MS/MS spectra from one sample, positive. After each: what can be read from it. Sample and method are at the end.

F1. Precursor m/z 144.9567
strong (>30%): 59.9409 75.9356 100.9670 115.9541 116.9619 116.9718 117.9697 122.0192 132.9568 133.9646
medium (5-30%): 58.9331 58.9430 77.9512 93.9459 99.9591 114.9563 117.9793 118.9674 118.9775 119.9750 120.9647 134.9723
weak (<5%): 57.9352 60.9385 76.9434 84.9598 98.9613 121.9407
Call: Likely inorganic or metal-containing ion. RT 0.3 min.

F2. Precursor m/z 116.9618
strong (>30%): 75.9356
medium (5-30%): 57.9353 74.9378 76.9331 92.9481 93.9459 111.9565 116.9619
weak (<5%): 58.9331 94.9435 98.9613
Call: Likely inorganic or metal-containing ion. RT 0.3 min.

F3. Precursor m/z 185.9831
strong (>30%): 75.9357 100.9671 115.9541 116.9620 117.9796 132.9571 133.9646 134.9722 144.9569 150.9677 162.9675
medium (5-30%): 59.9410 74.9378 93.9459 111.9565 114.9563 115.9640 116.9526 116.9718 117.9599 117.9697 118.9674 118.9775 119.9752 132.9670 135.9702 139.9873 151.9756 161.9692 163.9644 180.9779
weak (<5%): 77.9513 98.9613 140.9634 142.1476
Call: Likely inorganic or metal-containing ion. RT 0.3 min.

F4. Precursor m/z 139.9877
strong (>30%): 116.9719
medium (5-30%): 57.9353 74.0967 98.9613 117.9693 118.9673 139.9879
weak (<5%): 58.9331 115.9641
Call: Likely inorganic or metal-containing ion. RT 0.3 min.

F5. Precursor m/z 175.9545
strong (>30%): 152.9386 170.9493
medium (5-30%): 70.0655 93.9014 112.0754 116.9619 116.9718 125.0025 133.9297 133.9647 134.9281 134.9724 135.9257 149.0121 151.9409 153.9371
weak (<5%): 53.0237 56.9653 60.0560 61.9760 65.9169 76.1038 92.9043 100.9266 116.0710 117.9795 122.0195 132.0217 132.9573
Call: Likely inorganic or metal-containing ion. RT 0.3 min.

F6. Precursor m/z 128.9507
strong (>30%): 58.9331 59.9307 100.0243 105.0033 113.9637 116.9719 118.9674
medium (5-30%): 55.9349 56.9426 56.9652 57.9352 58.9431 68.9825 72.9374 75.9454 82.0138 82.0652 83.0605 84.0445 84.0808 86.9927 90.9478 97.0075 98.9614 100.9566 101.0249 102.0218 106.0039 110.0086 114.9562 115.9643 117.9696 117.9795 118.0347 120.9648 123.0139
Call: Likely inorganic or metal-containing ion. RT 0.3 min.

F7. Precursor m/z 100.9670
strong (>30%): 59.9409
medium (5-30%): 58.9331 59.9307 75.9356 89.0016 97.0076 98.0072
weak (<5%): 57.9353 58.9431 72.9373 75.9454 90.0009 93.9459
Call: Likely inorganic or metal-containing ion. RT 0.3 min.

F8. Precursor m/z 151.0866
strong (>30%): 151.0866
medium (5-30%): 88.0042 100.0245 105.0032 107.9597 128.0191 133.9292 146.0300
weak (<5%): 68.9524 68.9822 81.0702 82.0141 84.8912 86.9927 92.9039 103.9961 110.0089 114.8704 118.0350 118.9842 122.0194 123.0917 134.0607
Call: Composition C8H11N2O+; not identified further. This ion alone may not settle the call. RT 0.3 min.

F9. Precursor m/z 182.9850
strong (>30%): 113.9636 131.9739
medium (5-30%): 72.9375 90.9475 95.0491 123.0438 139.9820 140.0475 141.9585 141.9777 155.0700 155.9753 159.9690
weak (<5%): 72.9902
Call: Likely inorganic or metal-containing ion. RT 2.1 min.

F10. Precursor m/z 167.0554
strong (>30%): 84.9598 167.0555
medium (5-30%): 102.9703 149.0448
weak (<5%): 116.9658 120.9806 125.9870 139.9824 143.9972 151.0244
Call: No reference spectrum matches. Formula: undetermined. Losses from the precursor: H2O to 149.0448. RT 2.9 min.

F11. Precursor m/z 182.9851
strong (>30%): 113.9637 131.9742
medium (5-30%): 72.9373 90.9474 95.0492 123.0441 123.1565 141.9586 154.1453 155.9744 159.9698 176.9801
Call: Likely inorganic or metal-containing ion. RT 3.1 min.

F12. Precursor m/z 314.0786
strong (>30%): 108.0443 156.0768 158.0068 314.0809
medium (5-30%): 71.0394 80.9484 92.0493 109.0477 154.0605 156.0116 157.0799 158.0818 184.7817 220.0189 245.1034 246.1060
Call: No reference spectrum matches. Formula: undetermined. RT 3.6 min.

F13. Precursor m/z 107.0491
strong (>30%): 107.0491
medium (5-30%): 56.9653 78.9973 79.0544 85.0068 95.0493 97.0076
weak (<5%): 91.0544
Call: Composition C7H7O+; not identified further. RT 3.7 min.

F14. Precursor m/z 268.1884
strong (>30%): 250.1773 [C13H25NNaO2+] 268.1882 [precursor]
medium (5-30%): 54.0338 [C3H4N+] 94.9348 152.0869 164.1463 224.1477
Call: Tentative composition C13H27NNaO3+. This scan alone may not settle the call. RT 4.7 min.

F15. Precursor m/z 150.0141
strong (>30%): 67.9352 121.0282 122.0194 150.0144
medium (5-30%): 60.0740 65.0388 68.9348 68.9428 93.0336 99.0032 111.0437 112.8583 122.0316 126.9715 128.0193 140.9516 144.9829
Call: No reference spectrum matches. Formula: undetermined. Losses from the precursor: CO to 122.0194. RT 4.9 min.

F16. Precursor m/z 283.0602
strong (>30%): 283.0603 [precursor]
medium (5-30%): 211.0751 [C14H11O2+] 227.0704 [C14H11O3+] 255.0656 [C15H11O4+]
weak (<5%): 101.9261 173.0630
Call: Likely formula C16H10O5 ([M+H]+, ion C16H11O5+). RT 5.2 min.

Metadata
Acquired on: Q Exactive
Preparation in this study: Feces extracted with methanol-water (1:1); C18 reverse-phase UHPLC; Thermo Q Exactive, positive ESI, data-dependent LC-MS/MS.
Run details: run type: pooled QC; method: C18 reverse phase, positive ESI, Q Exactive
Study: SD Zoo - Rhino fecal samples 2019
